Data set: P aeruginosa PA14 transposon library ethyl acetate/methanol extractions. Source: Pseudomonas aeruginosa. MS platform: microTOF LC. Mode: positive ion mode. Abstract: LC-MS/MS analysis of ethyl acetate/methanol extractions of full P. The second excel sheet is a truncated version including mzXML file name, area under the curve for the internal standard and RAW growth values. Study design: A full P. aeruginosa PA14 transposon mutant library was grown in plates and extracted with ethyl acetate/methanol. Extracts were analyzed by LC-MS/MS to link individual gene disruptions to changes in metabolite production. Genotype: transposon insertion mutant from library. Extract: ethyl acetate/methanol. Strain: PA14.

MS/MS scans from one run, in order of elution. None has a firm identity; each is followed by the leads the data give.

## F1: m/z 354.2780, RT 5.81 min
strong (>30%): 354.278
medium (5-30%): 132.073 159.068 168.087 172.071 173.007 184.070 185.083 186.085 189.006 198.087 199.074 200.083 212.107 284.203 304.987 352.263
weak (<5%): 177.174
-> Ion formula probably C24H36NO+. A better scan would help confirm this.

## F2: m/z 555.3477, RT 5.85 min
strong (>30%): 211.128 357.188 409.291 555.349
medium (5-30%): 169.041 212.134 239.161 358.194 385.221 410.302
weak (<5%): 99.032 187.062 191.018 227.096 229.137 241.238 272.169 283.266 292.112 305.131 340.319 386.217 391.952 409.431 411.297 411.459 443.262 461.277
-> Losses from the precursor: C6H10O4 to 409.291. [M+Na]+ of C28H52O9; a weak lead is CCCCCCCCCC(CC(=O)O)OC(=O)CC(CCCCCCC)OC1OC(C)C(O)C(O)C1O or something close to it. Class: Fatty Acyls.
Structure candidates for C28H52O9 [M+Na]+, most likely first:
CCCCCCCCCC(CC(=O)O)OC(=O)CC(CCCCCCC)OC1OC(C)C(O)C(O)C1O, p=0.40
CCCCCCCCCC(CC(=O)OC(CCCCCCC)CC(=O)O)OC1OC(C)C(O)C(O)C1O, p=0.15
something else, p=0.45

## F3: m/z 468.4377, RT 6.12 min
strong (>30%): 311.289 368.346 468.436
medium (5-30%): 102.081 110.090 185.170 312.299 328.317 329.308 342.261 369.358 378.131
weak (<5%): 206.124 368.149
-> Ion formula probably C29H58NO3+. A better scan would help confirm this.

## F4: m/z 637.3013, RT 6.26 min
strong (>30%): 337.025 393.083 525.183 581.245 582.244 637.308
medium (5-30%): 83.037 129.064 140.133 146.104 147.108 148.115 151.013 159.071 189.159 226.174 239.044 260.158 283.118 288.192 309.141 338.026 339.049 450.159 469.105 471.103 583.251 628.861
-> Fragments: 581.245 C19H38N6NaO13+, 189.159 C9H21N2O2+. Ion formula probably C23H46N6NaO13+.
Structure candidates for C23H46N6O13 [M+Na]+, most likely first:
Neomycin, NCC1OC(OC2C(CO)OC(OC3C(O)C(N)CC(N)C3OC3OC(CN)C(O)C(O)C3N)C2O)C(N)C(O)C1O, p=0.26
something else, p=0.74

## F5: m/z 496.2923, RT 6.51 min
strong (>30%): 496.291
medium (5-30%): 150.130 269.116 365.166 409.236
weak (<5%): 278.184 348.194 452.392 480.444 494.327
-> Ion formula probably C28H44NNaO3P+. This ion alone may not settle the call.

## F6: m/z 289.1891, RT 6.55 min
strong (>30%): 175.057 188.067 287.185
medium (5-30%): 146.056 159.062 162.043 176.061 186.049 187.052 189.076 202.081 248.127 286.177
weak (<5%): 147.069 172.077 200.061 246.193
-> Ion formula probably C17H25N2O2+. A better scan would help confirm this. Much of the strong signal is not assigned to this ion.

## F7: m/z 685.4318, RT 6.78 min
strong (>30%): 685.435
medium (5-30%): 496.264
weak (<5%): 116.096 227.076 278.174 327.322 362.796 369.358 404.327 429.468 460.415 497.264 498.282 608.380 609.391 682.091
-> Ion formula probably C42H63NaO4P+. This ion alone may not settle the call.

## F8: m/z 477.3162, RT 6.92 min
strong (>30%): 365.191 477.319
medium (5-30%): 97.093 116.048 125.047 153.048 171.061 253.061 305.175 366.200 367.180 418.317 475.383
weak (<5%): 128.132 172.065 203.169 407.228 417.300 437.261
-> C26H46NaO6+; most likely C26H46O6 as [M+Na]+. No structure assigned. A better scan would help confirm this.
